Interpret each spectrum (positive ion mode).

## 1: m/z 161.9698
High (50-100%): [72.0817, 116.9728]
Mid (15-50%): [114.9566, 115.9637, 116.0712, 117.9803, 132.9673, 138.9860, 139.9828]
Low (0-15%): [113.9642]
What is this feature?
Likely inorganic or metal-containing ion. It comes off at 2 s.

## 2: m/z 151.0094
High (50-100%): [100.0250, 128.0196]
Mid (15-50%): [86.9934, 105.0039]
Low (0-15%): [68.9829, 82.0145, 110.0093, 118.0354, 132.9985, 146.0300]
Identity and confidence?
Reads as magnesium adduct ion (MgC3H6NO3Na+). It comes off at 45 s.

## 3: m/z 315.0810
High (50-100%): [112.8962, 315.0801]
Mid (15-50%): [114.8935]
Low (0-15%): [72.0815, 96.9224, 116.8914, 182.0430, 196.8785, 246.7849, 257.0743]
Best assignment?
Ion formula probably C10H16N2NaO8+. It comes off at 47 s.

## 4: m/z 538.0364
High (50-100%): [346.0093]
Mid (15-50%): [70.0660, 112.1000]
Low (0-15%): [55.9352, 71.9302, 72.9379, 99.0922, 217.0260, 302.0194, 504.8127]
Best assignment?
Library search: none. No confident formula. It comes off at 78 s.

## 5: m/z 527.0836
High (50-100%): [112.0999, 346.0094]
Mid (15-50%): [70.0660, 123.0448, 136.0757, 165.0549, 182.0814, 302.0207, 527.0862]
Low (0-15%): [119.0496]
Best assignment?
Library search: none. No confident formula. It comes off at 85 s.

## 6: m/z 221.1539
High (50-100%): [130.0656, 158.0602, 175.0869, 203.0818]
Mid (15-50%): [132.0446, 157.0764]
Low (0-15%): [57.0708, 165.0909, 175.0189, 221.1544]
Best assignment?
Ion formula probably C14H21O2+. This spectrum alone may not be enough to confirm it. Much of the strong signal is not assigned to this ion. It comes off at 128 s.

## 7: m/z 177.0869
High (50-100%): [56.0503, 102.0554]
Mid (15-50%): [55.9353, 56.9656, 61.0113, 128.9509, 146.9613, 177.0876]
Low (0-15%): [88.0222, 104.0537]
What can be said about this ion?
Ion formula probably C6H13N2O4+. This spectrum alone may not be enough to confirm it. It comes off at 279 s.
Possible structures for C6H12N2O4 [M+H]+ (probability): Ethylenediaminediacetic acid, O=C(O)CNCCNCC(=O)O, p=0.49; 2-amino-4-(2-aminoacetyl)oxybutanoic acid, NCC(=O)OCCC(N)C(=O)O, p=0.03; something else, p=0.48
Peak assignments: 56.0503 C3H6N+; 102.0554 C4H8NO2+ loss of C2H5NO2; 177.0876 precursor

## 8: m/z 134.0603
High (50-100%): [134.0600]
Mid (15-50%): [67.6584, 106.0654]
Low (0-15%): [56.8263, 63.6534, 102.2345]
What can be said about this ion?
Ion formula probably C8H8NO+. Possibly formed in the source. It comes off at 296 s.

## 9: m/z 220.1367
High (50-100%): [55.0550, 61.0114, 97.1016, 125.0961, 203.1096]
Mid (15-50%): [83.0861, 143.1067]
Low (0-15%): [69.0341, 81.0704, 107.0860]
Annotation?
Composition C10H22NO2S+; not identified further. Class: Lactones. It comes off at 316 s.
Peak assignments: 55.0550 C4H7+; 61.0114 C2H5S+; 69.0341 C4H5O+; 81.0704 C6H9+; 83.0861 C6H11+; 97.1016 C7H13+; 107.0860 C8H11+; 125.0961 C8H13O+ loss of C2H9NOS; 143.1067 C8H15O2+ loss of C2H7NS

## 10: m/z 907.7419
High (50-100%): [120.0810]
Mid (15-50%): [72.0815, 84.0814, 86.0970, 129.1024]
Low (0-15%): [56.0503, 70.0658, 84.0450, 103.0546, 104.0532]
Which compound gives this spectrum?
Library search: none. No confident formula. It comes off at 333 s.

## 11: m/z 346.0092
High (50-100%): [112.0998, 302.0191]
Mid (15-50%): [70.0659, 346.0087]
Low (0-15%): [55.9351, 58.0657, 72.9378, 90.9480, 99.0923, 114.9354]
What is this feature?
Reads as iron adduct ion (FeC10H14N2O8+). It comes off at 518 s.

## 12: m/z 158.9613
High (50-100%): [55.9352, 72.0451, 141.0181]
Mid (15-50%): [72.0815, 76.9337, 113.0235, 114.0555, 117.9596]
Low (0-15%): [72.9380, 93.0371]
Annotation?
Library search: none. No confident formula. It comes off at 566 s.

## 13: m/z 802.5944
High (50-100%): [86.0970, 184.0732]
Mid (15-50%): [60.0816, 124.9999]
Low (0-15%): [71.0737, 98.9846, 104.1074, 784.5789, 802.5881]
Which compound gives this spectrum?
Probably PC 36:2;O, C44H84NO9P, as [M+H]+. It comes off at 737 s.
Peak assignments: 60.0816 C3H10N+; 86.0970 C5H12N+; 124.9999 C2H6O4P+; 184.0732 C5H15NO4P+

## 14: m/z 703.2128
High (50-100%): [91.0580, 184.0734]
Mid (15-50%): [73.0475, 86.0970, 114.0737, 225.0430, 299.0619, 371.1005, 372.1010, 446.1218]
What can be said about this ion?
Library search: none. No confident formula. It comes off at 852 s.

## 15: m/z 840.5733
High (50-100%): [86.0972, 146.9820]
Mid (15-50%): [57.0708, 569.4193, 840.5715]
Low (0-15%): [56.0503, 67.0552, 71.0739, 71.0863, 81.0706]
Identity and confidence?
Ion formula probably C46H83NO10P+. This spectrum alone may not be enough to confirm it. It comes off at 868 s.
Peak assignments: 56.0503 C3H6N+; 57.0708 C4H9+; 67.0552 C5H7+; 71.0863 C5H11+; 81.0706 C6H9+; 86.0972 C5H12N+; 569.4193 C29H62O8P+; 840.5715 precursor

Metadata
Instrument: Q Exactive
Preparation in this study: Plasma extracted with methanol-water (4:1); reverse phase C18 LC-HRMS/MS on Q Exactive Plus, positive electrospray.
Method: C18 positive, Q Exactive Plus
Run type: pooled QC
Dataset: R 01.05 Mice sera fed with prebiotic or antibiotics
Tags: C57Bl/6, Mice, plasma
Repository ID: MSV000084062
